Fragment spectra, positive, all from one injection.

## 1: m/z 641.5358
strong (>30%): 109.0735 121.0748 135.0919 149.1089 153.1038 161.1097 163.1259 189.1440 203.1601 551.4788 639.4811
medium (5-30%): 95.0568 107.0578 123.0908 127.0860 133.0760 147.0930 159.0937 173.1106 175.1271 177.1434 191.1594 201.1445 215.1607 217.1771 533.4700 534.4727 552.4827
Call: Low-mass fragments fit 135.0919 C8H11N2+, 133.0760 C8H9N2+, 123.0908 C7H11N2+. Retention time: 3.9 min.

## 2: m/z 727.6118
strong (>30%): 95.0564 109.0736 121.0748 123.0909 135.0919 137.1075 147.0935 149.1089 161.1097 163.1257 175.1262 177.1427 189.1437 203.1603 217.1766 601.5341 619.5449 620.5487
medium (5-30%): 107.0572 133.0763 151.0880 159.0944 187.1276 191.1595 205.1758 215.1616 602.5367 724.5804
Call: Low-mass fragments fit 137.1075 C8H13N2+, 135.0919 C8H11N2+, 133.0763 C8H9N2+, 123.0909 C7H11N2+. Retention time: 4.2 min.

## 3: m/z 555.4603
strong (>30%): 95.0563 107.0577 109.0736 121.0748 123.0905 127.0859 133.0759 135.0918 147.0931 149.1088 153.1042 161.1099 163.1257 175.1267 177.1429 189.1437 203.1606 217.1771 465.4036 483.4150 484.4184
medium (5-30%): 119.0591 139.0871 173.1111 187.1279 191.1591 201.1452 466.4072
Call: Low-mass fragments fit 139.0871 C7H11N2O+, 135.0918 C8H11N2+, 133.0759 C8H9N2+. Retention time: 4.0 min.

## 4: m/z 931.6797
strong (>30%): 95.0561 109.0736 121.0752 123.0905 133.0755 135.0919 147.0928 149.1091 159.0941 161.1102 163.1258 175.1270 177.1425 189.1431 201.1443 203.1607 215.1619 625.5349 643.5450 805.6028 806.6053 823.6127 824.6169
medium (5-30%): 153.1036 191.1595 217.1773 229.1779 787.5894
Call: Low-mass fragments fit 135.0919 C8H11N2+, 133.0755 C8H9N2+, 121.0752 C7H9N2+. Retention time: 4.3 min.

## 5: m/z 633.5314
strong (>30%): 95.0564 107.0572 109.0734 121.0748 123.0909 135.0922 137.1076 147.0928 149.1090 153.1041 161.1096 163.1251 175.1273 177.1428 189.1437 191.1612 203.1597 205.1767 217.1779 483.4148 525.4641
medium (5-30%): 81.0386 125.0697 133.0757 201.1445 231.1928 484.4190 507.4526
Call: Low-mass fragments fit 137.1076 C8H13N2+, 133.0757 C8H9N2+, 123.0909 C7H11N2+. Retention time: 4.0 min.

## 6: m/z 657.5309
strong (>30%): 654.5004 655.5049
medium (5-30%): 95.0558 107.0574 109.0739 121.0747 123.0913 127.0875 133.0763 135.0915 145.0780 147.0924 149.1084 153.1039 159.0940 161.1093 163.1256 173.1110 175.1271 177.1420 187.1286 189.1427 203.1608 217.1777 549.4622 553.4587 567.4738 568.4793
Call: Low-mass fragments fit 135.0915 C8H11N2+, 133.0763 C8H9N2+, 123.0913 C7H11N2+. Retention time: 3.9 min.

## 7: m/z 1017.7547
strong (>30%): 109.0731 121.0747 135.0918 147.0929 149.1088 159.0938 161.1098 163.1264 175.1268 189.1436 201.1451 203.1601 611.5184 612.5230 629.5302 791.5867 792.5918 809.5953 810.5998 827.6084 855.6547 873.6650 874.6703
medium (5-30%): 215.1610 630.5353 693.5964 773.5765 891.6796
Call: Low-mass fragments fit 135.0918 C8H11N2+. Retention time: 4.0 min.

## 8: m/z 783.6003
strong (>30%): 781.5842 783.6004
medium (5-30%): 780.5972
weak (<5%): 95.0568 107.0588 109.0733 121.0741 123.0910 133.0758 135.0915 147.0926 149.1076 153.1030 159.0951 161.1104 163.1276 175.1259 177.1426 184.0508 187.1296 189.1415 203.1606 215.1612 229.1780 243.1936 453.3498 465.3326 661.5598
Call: Low-mass fragments fit 149.1076 C9H13N2+, 135.0915 C8H11N2+, 123.0910 C7H11N2+. Retention time: 4.0 min.

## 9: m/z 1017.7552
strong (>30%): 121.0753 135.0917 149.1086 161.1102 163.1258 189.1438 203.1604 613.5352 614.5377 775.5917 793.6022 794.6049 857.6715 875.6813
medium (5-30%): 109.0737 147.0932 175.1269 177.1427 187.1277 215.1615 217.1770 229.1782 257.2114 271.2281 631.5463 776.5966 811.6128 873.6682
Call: Low-mass fragments fit 135.0917 C8H11N2+, 121.0753 C7H9N2+. Retention time: 4.0 min.

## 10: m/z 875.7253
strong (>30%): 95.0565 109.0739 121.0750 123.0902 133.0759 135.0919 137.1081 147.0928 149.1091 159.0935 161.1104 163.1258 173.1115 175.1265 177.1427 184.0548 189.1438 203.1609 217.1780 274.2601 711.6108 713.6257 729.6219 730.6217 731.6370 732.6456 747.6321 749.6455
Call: Low-mass fragments fit 137.1081 C8H13N2+, 135.0919 C8H11N2+, 133.0759 C8H9N2+. Retention time: 4.2 min.

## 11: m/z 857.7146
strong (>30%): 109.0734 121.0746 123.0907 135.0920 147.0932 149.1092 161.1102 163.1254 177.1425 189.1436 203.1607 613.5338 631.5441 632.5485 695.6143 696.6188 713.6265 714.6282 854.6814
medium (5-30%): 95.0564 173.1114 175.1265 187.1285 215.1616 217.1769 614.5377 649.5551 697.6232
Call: Low-mass fragments fit 135.0920 C8H11N2+. Retention time: 4.3 min.

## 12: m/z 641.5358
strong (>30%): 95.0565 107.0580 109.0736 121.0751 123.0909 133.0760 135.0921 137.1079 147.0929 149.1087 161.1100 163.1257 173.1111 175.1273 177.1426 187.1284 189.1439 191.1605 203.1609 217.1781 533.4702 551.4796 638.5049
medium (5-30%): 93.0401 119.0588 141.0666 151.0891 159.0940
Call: Low-mass fragments fit 137.1079 C8H13N2+, 135.0921 C8H11N2+, 133.0760 C8H9N2+, 123.0909 C7H11N2+. Retention time: 4.2 min.

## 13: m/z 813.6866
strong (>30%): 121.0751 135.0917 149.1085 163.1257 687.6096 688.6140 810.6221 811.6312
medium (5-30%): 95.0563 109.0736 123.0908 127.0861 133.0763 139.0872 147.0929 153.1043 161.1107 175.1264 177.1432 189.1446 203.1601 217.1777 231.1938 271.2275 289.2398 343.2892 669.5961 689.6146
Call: Low-mass fragments fit 139.0872 C7H11N2O+, 135.0917 C8H11N2+, 133.0763 C8H9N2+, 121.0751 C7H9N2+. Retention time: 4.2 min.

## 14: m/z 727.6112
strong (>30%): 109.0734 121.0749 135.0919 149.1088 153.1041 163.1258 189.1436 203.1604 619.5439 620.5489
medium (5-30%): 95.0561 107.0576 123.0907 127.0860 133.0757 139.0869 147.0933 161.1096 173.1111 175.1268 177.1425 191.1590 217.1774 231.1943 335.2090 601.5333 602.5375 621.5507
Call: Low-mass fragments fit 139.0869 C7H11N2O+, 135.0919 C8H11N2+, 133.0757 C8H9N2+. Retention time: 4.1 min.

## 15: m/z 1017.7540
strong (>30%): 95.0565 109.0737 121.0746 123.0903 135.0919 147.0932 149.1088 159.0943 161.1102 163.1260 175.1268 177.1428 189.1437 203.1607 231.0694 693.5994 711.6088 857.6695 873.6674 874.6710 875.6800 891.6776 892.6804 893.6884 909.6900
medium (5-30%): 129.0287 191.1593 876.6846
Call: Low-mass fragments fit 135.0919 C8H11N2+. Retention time: 4.2 min.

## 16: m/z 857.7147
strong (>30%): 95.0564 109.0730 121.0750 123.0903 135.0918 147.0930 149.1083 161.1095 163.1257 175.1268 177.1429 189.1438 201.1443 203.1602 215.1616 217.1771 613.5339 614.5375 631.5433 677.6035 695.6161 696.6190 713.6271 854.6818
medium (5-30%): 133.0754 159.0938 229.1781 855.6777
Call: Low-mass fragments fit 135.0918 C8H11N2+, 133.0754 C8H9N2+. Retention time: 4.0 min.

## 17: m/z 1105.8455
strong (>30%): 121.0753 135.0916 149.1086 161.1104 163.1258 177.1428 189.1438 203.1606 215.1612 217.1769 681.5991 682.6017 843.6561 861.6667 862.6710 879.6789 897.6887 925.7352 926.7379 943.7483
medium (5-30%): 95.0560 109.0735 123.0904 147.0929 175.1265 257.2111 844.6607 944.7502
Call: Low-mass fragments fit 135.0916 C8H11N2+, 121.0753 C7H9N2+. Retention time: 4.1 min.

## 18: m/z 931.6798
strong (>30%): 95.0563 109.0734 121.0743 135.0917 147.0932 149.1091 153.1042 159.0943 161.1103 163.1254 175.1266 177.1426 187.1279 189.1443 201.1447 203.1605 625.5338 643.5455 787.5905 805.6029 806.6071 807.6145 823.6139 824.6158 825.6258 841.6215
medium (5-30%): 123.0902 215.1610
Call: Low-mass fragments fit 135.0917 C8H11N2+. Retention time: 4.2 min.

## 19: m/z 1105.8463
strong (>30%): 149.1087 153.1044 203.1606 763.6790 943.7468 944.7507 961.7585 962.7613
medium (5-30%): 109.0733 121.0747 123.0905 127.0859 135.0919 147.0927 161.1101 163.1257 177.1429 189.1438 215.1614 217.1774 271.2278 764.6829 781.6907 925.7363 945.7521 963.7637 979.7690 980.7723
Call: Low-mass fragments fit 135.0919 C8H11N2+. Retention time: 4.3 min.

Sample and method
Species: Gymnopilus ventricosus
Instrument: impact HD
Material: mushroom fruiting body tissue
Extract: methanol
Setting: wild collected, mushroom festival, rural
Data set: Mount Pisgah Mushrooms 2019 Samples
